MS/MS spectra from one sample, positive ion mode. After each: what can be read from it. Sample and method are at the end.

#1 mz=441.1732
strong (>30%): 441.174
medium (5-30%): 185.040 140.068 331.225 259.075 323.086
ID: Ion formula C19H30NaO10+; adduct and structure open. A better scan would help confirm this. It comes off at 3.2 min.

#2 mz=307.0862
strong (>30%): 124.087 [C6H10N3+ (*Nc1nc(C)cc(C)n1)] 123.079 307.088 [C13H15N4O3S+ (precursor)] 204.045 [C6H10N3O3S+] 241.108 [C13H13N4O+ (loss of H2O2S)] 148.051 [C7H6N3O+] 120.045 [C7H6NO+ (*c1ccc(NC=O)cc1)] 186.035 184.008 [C7H6NO3S+ (*S(=O)(=O)c1ccc(NC=O)cc1)]
medium (5-30%): 93.034 [C6H5O+] 213.112 [C12H13N4+ (loss of CH2O3S)] 122.072 [C6H8N3+ (*Nc1nc(C)cc(C)n1)] 96.069 108.045 [C6H6NO+] 95.062 136.039 [C7H6NO2+] 121.049 242.112
ID: [M+H]+ of C13H14N4O3S, probably Cc1cc(C)nc(NS(=O)(=O)c2ccc(NC=O)cc2)n1. Likely class: Benzene and substituted derivatives. It comes off at 3.3 min.
Candidates for C13H14N4O3S [M+H]+, with the chance of each: Cc1cc(C)nc(NS(=O)(=O)c2ccc(NC=O)cc2)n1, p=0.72; not listed, p=0.28

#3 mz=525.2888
strong (>30%): 525.288 [C22H46NaO12+ (precursor)]
medium (5-30%): 181.049 [C9H9O4+]
weak (<5%): 325.093 185.082 [C9H13O4+] 182.053 262.922 267.154
ID: [M+Na]+ of C22H46O12, probably undecaethylene glycol, OCCOCCOCCOCCOCCOCCOCCOCCOCCOCCOCCO. Likely class: Organooxygen compounds. This ion alone may not settle the call. It comes off at 3.8 min.

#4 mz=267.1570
strong (>30%): 267.157 [C13H24NaO4+ (precursor)]
medium (5-30%): 249.144 [C13H22NaO3+ (loss of H2O)] 265.140
weak (<5%): 250.147 129.070 [C10H9+] 187.075
ID: Tentatively Brassylic acid, O=C(O)CCCCCCCCCCCC(=O)O or a related isomer (C13H24O4, [M+Na]+). It comes off at 3.9 min.
Candidates for C13H24O4 [M+Na]+, with the chance of each: Brassylic acid, O=C(O)CCCCCCCCCCCC(=O)O, p=0.40; 7-Megastigmene-3,5,6,9-tetraol, CC(O)C=CC1(O)C(C)(C)CC(O)CC1(C)O, p=0.03; not listed, p=0.57

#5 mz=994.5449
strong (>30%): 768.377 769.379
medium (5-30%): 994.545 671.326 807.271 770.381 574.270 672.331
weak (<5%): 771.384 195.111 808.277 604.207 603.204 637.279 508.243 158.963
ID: Tentative composition C46H76N9O15+. Likely class: Polypeptides. It comes off at 4.1 min.

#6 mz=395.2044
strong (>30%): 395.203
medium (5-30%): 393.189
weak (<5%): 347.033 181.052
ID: Ion formula C19H32NaO7+; adduct and structure open. This ion alone may not settle the call. It comes off at 4.1 min.

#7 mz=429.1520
strong (>30%): 232.070 [C11H13NaO4+•]
medium (5-30%): 429.151 [C21H26NaO8+ (precursor)] 233.076 217.049 [C12H9O4+] 234.082 426.221 427.227
weak (<5%): 250.081
ID: [M+Na]+ of C21H26O8; best candidate, uncertain: COc1cc(C(O)C(CO)Oc2c(OC)cc(C=CCO)cc2OC)ccc1O. It comes off at 4.2 min.
Candidates for C21H26O8 [M+Na]+, with the chance of each: COc1cc(C(O)C(CO)Oc2c(OC)cc(C=CCO)cc2OC)ccc1O, p=0.58; COc1ccc(C(O)C(CO)Oc2c(OC)cc(C=CCO)cc2OC)cc1O, p=0.04; not listed, p=0.38

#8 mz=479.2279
strong (>30%): 107.049 [C7H7O+] 133.065 [C9H9O+]
medium (5-30%): 187.113 [C13H15O+] 281.154 [C19H21O2+] 145.065 [C10H9O+] 148.084 131.050 [C9H7O+] 147.082 188.117 134.067 161.095 149.058 205.129
weak (<5%): 159.078
ID: Tentatively OCC1OC(OC(CCc2ccc(O)cc2)CC(O)CCc2ccc(O)cc2)C(O)C(O)C1O or a related isomer (C25H34O9, [M+H]+). It comes off at 4.2 min.
Candidates for C25H34O9 [M+H]+, with the chance of each: OCC1OC(OC(CCc2ccc(O)cc2)CC(O)CCc2ccc(O)cc2)C(O)C(O)C1O, p=0.60; OCC1OC(OC(CCCCc2ccc(O)c(O)c2)CCc2ccc(O)cc2)C(O)C(O)C1O, p=0.05; not listed, p=0.35

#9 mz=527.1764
strong (>30%): 181.049 [C9H9O4+]
medium (5-30%): 185.082 [C9H13O4+] 153.054 [C8H9O3+] 182.052 325.093 [C15H17O8+]
weak (<5%): 199.060 140.046 155.071 186.083 154.062 343.102
ID: Tentatively COc1cc(C(=O)OCC2OC(Oc3cc(OC)c(OC)c(OC)c3)C(O)C(O)C2O)cc(OC)c1O or a related isomer (C24H30O13, [M+H]+). Likely class: Tannins. It comes off at 4.3 min.
Candidates for C24H30O13 [M+H]+, with the chance of each: COc1cc(C(=O)OCC2OC(Oc3cc(OC)c(OC)c(OC)c3)C(O)C(O)C2O)cc(OC)c1O, p=0.12; COc1cc(OC)c(OC2OC(COC(=O)c3cc(OC)c(O)c(OC)c3)C(O)C(O)C2O)c(OC)c1 (in silico), p=0.04; not listed, p=0.84

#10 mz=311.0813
strong (>30%): 156.077 [C6H10N3O2+ (*Nc1cc(OC)nc(OC)n1)] 156.011 [C6H6NO2S+ (*S(=O)(=O)c1ccc(N)cc1)] 108.045 [C6H6NO+]
medium (5-30%): 92.050 [C6H6N+ (*c1ccc(N)cc1)] 311.081 [C12H15N4O4S+ (precursor)] 245.104 [C12H13N4O2+ (loss of H2O2S)] 218.023 [C6H8N3O4S+ (*S(=O)(=O)Nc1cc(OC)nc(OC)n1)] 154.062 [C6H8N3O2+ (*Nc1cc(OC)nc(OC)n1)] 173.059 157.080
weak (<5%): 155.069 230.078 127.051 157.048 126.065 141.053 157.014 211.077
ID: [M+H]+ of C12H14N4O4S, probably Sulfadimethoxine, COc1cc(NS(=O)(=O)c2ccc(N)cc2)nc(OC)n1. Likely class: Benzene and substituted derivatives. It comes off at 4.5 min.
Candidates for C12H14N4O4S [M+H]+, with the chance of each: Sulfadimethoxine, COc1cc(NS(=O)(=O)c2ccc(N)cc2)nc(OC)n1, p=0.79; sulphamoprine, COc1cc(OC)nc(NS(=O)(=O)c2ccc(N)cc2)n1, p=0.09; Sulfadoxine, COc1ncnc(NS(=O)(=O)c2ccc(N)cc2)c1OC, p=0.05; not listed, p=0.07

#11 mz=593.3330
strong (>30%): 343.166 [C19H23N2O4+] 344.172
medium (5-30%): 591.316 593.331 [C33H45N4O6+ (precursor)] 345.175 468.249 [C26H34N3O5+] 466.234 469.256 [C28H37O6+] 467.239
weak (<5%): 470.262
ID: C33H45N4O6+; most likely C33H44N4O6 as [M+H]+. No structure assigned. Likely class: Tetrapyrroles and derivatives. It comes off at 4.7 min.
Candidates for C33H44N4O6 [M+H]+, with the chance of each: CCC1=C(C)C(=O)NC1CC1=NC(=Cc2[nH]c(CC3NC(=O)C(CC)C3C)c(C)c2CCC(=O)O)C(CCC(=O)O)=C1C (in silico), p=0.12; CCC=C(C)C(Cc1[nH]c(C=C2N=C(CC3NC(=O)C(C)=C3CC)C(C)=C2CCC(=O)O)c(CCC(=O)O)c1C)NC=O, p=0.04; not listed, p=0.84

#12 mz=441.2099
strong (>30%): 441.211 [C20H34NaO9+ (precursor)]
medium (5-30%): 211.095 253.105 267.118 [C12H20NaO5+] 268.124 439.231
weak (<5%): 231.123 [C11H19O5+] 231.809 245.139 [C12H21O5+]
ID: Tentative composition C20H34NaO9+. It comes off at 5.1 min.

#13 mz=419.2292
strong (>30%): 227.127 [C12H19O4+] 213.112 [C11H17O4+] 171.102 [C9H15O3+] 125.096 [C8H13O+] 231.123 [C11H19O5+] 245.138 [C12H21O5+] 111.081 [C7H11O+] 157.086 [C8H13O3+]
medium (5-30%): 401.218 [C20H33O8+ (loss of H2O)] 175.095 83.086 [C6H11+] 383.204 [C20H31O7+ (loss of 2 H2O)] 139.075 [C8H11O2+] 189.113 [C9H17O4+] 97.100 [C7H13+] 228.133 232.125 107.086 [C8H11+]
ID: Tentative composition C20H35O9+. It comes off at 5.2 min.

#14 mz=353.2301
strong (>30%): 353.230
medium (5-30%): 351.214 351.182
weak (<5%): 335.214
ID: Tentative composition C18H34NaO5+. A better scan would help confirm this. It comes off at 5.2 min.

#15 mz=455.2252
strong (>30%): 455.225 [C21H36NaO9+ (precursor)]
medium (5-30%): 267.120 [C12H20NaO5+] 211.093 [C9H16NaO4+] 245.140 [C12H21O5+] 125.096 [C8H13O+] 171.102 [C9H15O3+]
weak (<5%): 268.122 453.210 189.112 [C9H17O4+] 97.101 [C7H13+] 135.082 453.258 285.127
ID: Tentative composition C21H36NaO9+. It comes off at 5.4 min.

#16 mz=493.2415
strong (>30%): 493.240 [C24H38NaO9+ (precursor)]
medium (5-30%): 223.094 [C10H16NaO4+] 491.271 163.077 [C10H11O2+]
weak (<5%): 301.093 [C13H17O8+]
ID: C24H38NaO9+; most likely C24H38O9 as [M+Na]+. No structure assigned. This ion alone may not settle the call. It comes off at 5.9 min.

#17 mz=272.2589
strong (>30%): 254.248 [C16H32NO+ (loss of H2O)]
medium (5-30%): 100.075 [C5H10NO+] 272.258 [C16H34NO2+ (precursor)] 256.261 255.252 158.925 160.923 84.958 70.067
ID: Tentative composition C16H34NO2+. This ion alone may not settle the call. It comes off at 5.9 min.

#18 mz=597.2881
strong (>30%): 597.290 [C28H46NaO12+ (precursor)]
medium (5-30%): 409.183 595.343 437.217 211.094 [C9H16NaO4+] 423.189 [C18H31O11+] 213.110 [C9H18NaO4+] 410.190 [C19H31NaO8+•]
weak (<5%): 595.296
ID: Tentative composition C28H46NaO12+. It comes off at 6.0 min.
Candidates for C28H46O12 [M+Na]+, with the chance of each: COCC1OC(OCCc2ccc(OC)c(OC)c2)C(OC)C(OC2OC(C)C(OC)C(OC)C2OC)C1OC, p=0.19; not listed, p=0.81

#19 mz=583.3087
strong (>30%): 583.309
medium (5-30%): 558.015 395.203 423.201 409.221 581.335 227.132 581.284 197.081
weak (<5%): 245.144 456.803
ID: Tentative composition C28H48NaO11+. This ion alone may not settle the call. It comes off at 6.1 min.

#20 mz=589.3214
strong (>30%): 227.128 [C12H19O4+] 213.113 [C11H17O4+] 401.217 [C20H33O8+] 383.206 [C20H31O7+] 397.223 [C21H33O7+]
medium (5-30%): 125.096 [C8H13O+] 171.102 [C9H15O3+] 157.086 [C8H13O3+] 415.229 189.113 [C9H17O4+] 97.103 139.075 [C8H11O2+] 153.093 571.309 [C29H47O11+ (loss of H2O)] 553.304 [C29H45O10+ (loss of 2 H2O)] 365.199 [C20H29O6+] 245.139 [C12H21O5+] 111.082
ID: Tentative composition C29H49O12+. It comes off at 6.2 min.

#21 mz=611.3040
strong (>30%): 611.303 [C29H48NaO12+ (precursor)]
medium (5-30%): 423.200 437.213 [C21H34NaO8+] 424.203 211.094 [C9H16NaO4+]
weak (<5%): 227.129 [C12H19O4+] 425.205 213.112 [C11H17O4+] 609.317 197.079 [C8H14NaO4+] 401.219 [C20H33O8+] 200.953 249.108 [C12H18NaO4+] 367.177 [C19H27O7+]
ID: Tentative composition C29H48NaO12+. It comes off at 6.2 min.

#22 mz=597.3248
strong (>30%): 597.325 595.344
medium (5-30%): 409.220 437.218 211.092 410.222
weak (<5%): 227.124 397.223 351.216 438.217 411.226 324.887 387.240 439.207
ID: Ion formula C29H50NaO11+; adduct and structure open. This ion alone may not settle the call. It comes off at 6.3 min.

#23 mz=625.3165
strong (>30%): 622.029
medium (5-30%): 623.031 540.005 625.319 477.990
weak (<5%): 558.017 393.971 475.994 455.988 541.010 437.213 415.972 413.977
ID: Tentative composition C30H50NaO12+. A better scan would help confirm this. Much of the strong signal is not assigned to this ion. It comes off at 6.4 min.

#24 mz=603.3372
strong (>30%): 227.128 [C12H19O4+] 397.223 [C21H33O7+] 415.232 [C21H35O8+] 171.102 [C9H15O3+] 125.096 [C8H13O+]
medium (5-30%): 189.111 [C9H17O4+] 585.328 [C30H49O11+ (loss of H2O)] 416.237 245.139 [C12H21O5+] 153.090 [C9H13O2+] 567.314 [C30H47O10+ (loss of 2 H2O)] 398.227 379.212 [C21H31O6+] 97.102 [C7H13+] 228.130 172.106 549.306 [C30H45O9+ (loss of 3 H2O)]
weak (<5%): 568.327
ID: Tentative composition C30H51O12+. It comes off at 6.4 min.

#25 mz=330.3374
strong (>30%): 330.336 [C20H44NO2+ (precursor)] 312.328 [C20H42NO+ (loss of H2O)]
medium (5-30%): 106.086 [C4H12NO2+] 268.264 [C17H34NO+ (loss of C3H10O)]
ID: C20H44NO2+; most likely C20H43NO2 as [M+H]+. No structure assigned. It comes off at 7.1 min.

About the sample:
Organism: Homo sapiens
Instrument: maXis
Preparation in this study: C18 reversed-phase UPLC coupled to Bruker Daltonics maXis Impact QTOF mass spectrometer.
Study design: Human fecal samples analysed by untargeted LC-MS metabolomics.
Material: feces
Method: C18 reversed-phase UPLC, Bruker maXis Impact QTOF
Data set: ONR - Human- QTOF
Accession: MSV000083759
